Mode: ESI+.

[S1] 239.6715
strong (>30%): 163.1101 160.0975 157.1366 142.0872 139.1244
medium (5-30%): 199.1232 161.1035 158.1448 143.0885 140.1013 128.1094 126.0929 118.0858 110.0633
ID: Unknown. tR 2.2 min.

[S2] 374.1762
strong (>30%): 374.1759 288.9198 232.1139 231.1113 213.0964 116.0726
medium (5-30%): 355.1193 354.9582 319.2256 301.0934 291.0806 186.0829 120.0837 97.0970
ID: Ion formula probably C19H24N3O5+. This scan alone may not settle the call. tR 2.9 min.

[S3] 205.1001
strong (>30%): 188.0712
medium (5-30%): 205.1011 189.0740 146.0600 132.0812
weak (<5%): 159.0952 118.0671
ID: Likely Tryptophan, NC(Cc1c[nH]c2ccccc12)C(=O)O (C11H12N2O2, [M+H]+). Class: Indoles and derivatives. (p = 0.83). tR 0.9 min.
Structure candidates for C11H12N2O2 [M+H]+, most likely first: Tryptophan, NC(Cc1c[nH]c2ccccc12)C(=O)O: 83%; other: 17%
Fragment ions: 118.0671 C8H8N+ (loss of C3H5NO2); 132.0812 C9H10N+ (loss of C2H3NO2); 146.0600 C9H8NO+ (loss of C2H5NO); 188.0712 C11H10NO2+ (loss of NH3)

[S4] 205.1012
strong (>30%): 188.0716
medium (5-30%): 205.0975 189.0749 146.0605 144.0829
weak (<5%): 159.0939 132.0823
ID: Likely Tryptophan, NC(Cc1c[nH]c2ccccc12)C(=O)O (C11H12N2O2, [M+H]+). (p = 0.84). tR 0.9 min.
Structure candidates for C11H12N2O2 [M+H]+, most likely first: Tryptophan, NC(Cc1c[nH]c2ccccc12)C(=O)O: 84%; other: 16%
Fragment ions: 132.0823 C9H10N+ (loss of C2H3NO2); 144.0829 C10H10N+ (loss of CH3NO2); 146.0605 C9H8NO+ (loss of C2H5NO); 159.0939 C10H11N2+ tryptophan immonium; 188.0716 C11H10NO2+ (loss of NH3); 205.0975 precursor

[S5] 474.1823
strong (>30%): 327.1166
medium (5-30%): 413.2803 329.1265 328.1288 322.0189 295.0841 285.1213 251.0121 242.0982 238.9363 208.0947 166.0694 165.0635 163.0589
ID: Tentatively Folinic acid, Nc1nc(=O)c2c([nH]1)NCC(CNc1ccc(C(=O)NC(CCC(=O)O)C(=O)O)cc1)N2C=O (C20H23N7O7, [M+H]+). This scan alone may not settle the call. (p = 0.61). tR 2.1 min.
Structure candidates for C20H23N7O7 [M+H]+, most likely first: Folinic acid, Nc1nc(=O)c2c([nH]1)NCC(CNc1ccc(C(=O)NC(CCC(=O)O)C(=O)O)cc1)N2C=O: 61%; 10-Formyltetrahydrofolate, Nc1nc2c(c(=O)[nH]1)NC(CN(C=O)c1ccc(C(=O)NC(CCC(=O)O)C(=O)O)cc1)CN2: 5%; CN1C(=O)c2nc(N)nc(=O)n2CC1CNc1ccc(C(=O)NC(CCC(=O)O)C(=O)O)cc1: 4%; Nc1nc(O)c2c(n1)NC(CNc1ccc(C(=O)NC(CCC(=O)O)C(=O)O)cc1)CN2C=O: 4%; other: 26%
Fragment ions: 285.1213 C11H17N4O5+ (loss of C9H7N3O2); 327.1166 C14H19N2O7+ (loss of C6H5N5); 329.1265 C16H17N4O4+ (loss of C4H7N3O3)

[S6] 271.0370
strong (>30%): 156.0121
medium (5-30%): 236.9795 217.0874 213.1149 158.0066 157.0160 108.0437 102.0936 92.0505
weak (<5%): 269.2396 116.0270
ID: Fragments with one fitting formula: 92.0505 C6H6N+. tR 2.3 min.

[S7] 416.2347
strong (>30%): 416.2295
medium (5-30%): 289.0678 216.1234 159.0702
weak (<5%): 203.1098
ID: Ion C20H34NO8+, likely [M+H]+ of C20H33NO8; structure open. This scan alone may not settle the call. (p = 0.81). tR 2.5 min.
Structure candidates for C20H33NO8 [M+H]+, most likely first: COC(=O)CCC(=O)OCCN1C(C)(C)CC(OC(=O)CCC(=O)O)CC1(C)C (in silico): 14%; other: 86%
Fragment ions: 203.1098 C13H15O2+; 216.1234 C10H18NO4+; 416.2295 precursor

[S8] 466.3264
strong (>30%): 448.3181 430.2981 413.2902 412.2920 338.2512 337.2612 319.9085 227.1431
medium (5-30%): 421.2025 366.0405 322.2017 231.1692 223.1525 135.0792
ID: Losses from the precursor: H2O to 448.3181, 3 H2O to 412.2920. tR 4.2 min.

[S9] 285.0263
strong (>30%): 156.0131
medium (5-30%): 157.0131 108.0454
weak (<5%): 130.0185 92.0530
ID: Likely Sulfachloropyridazine, Nc1ccc(S(=O)(=O)Nc2ccc(Cl)nn2)cc1 (C10H9ClN4O2S, [M+H]+). (p = 0.90). tR 2.6 min.
Structure candidates for C10H9ClN4O2S [M+H]+, most likely first: Sulfachloropyridazine, Nc1ccc(S(=O)(=O)Nc2ccc(Cl)nn2)cc1: 90%; Sulfaclozine, Nc1ccc(S(=O)(=O)Nc2cncc(Cl)n2)cc1: 4%; other: 6%
Fragment ions: 108.0454 C6H6NO+ (loss of C4H4ClN3OS); 156.0131 C6H6NO2S+ (loss of C4H4ClN3)

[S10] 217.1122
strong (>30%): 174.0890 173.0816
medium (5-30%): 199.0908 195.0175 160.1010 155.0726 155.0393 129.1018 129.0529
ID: Formula candidates: C11H13N4O+, score 0.30. tR 2.6 min.

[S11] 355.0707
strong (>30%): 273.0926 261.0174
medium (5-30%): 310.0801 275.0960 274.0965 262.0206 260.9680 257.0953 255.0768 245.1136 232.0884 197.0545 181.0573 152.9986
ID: Losses from the precursor: H3PO4 to 257.0953. tR 3.1 min.

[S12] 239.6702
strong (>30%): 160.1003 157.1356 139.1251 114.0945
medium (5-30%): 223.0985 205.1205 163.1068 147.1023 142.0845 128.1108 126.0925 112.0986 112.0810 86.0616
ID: Unassigned. tR 2.7 min.

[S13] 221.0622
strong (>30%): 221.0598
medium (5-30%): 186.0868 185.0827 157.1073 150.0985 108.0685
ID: Composition C10H10ClN4+; not identified further. This scan alone may not settle the call. tR 1.1 min.

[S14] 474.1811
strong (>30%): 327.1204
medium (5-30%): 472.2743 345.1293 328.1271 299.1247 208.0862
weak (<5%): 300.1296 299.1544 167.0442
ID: Tentatively Folinic acid, Nc1nc(=O)c2c([nH]1)NCC(CNc1ccc(C(=O)NC(CCC(=O)O)C(=O)O)cc1)N2C=O (C20H23N7O7, [M+H]+). (p = 0.54). tR 2.1 min.
Structure candidates for C20H23N7O7 [M+H]+, most likely first: Folinic acid, Nc1nc(=O)c2c([nH]1)NCC(CNc1ccc(C(=O)NC(CCC(=O)O)C(=O)O)cc1)N2C=O: 54%; CN1C(=O)c2nc(N)nc(=O)n2CC1CNc1ccc(C(=O)NC(CCC(=O)O)C(=O)O)cc1: 13%; Nc1nc(O)c2c(n1)NC(CNc1ccc(C(=O)NC(CCC(=O)O)C(=O)O)cc1)CN2C=O: 7%; Nc1nc2c(c(=O)n1C=O)NC(CNc1ccc(C(=O)NC(CCC(=O)O)C(=O)O)cc1)CN2: 4%; 10-Formyltetrahydrofolate, Nc1nc2c(c(=O)[nH]1)NC(CN(C=O)c1ccc(C(=O)NC(CCC(=O)O)C(=O)O)cc1)CN2: 4%; other: 18%
Fragment ions: 208.0862 C13H10N3+

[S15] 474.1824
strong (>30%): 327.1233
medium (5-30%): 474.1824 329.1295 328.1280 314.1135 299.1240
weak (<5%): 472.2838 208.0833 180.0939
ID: Tentatively Folinic acid, Nc1nc(=O)c2c([nH]1)NCC(CNc1ccc(C(=O)NC(CCC(=O)O)C(=O)O)cc1)N2C=O (C20H23N7O7, [M+H]+). (p = 0.54). tR 2.1 min.
Structure candidates for C20H23N7O7 [M+H]+, most likely first: Folinic acid, Nc1nc(=O)c2c([nH]1)NCC(CNc1ccc(C(=O)NC(CCC(=O)O)C(=O)O)cc1)N2C=O: 54%; CN1C(=O)c2nc(N)nc(=O)n2CC1CNc1ccc(C(=O)NC(CCC(=O)O)C(=O)O)cc1: 13%; Nc1nc(O)c2c(n1)NC(CNc1ccc(C(=O)NC(CCC(=O)O)C(=O)O)cc1)CN2C=O: 7%; Nc1nc2c(c(=O)n1C=O)NC(CNc1ccc(C(=O)NC(CCC(=O)O)C(=O)O)cc1)CN2: 4%; 10-Formyltetrahydrofolate, Nc1nc2c(c(=O)[nH]1)NC(CN(C=O)c1ccc(C(=O)NC(CCC(=O)O)C(=O)O)cc1)CN2: 4%; other: 18%

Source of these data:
Species: Homo sapiens
Acquired on: maXis
Study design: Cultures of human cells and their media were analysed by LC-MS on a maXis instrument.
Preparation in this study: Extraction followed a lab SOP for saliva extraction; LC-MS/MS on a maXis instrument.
This injection: material: cell culture; method: maXis
Title: Human cell cultures
MassIVE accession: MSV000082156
